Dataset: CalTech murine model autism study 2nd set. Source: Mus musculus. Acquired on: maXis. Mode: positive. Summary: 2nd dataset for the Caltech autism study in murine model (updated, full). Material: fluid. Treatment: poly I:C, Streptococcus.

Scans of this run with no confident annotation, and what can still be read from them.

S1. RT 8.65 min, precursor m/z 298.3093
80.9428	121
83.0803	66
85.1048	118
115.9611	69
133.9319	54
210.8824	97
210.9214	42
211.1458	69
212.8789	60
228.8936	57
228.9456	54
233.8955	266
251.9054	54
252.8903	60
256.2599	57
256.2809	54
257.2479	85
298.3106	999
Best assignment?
Ion formula probably C19H40NO+. This scan alone may not settle the call.

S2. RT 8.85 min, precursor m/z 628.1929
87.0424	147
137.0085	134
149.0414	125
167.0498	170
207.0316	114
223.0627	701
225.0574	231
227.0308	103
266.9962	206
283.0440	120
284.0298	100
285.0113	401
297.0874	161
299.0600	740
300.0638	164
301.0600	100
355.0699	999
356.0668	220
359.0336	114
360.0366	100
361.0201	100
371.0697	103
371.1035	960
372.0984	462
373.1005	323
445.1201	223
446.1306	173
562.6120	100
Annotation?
Likely siloxane background ion. Confidence 0.95.

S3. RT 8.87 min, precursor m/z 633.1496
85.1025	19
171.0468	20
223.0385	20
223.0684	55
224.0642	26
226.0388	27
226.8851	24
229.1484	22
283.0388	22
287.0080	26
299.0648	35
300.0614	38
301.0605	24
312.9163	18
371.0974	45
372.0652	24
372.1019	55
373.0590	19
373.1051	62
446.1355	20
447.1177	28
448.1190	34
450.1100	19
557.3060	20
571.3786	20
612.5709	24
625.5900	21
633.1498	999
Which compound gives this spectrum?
No formula scored well. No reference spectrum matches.
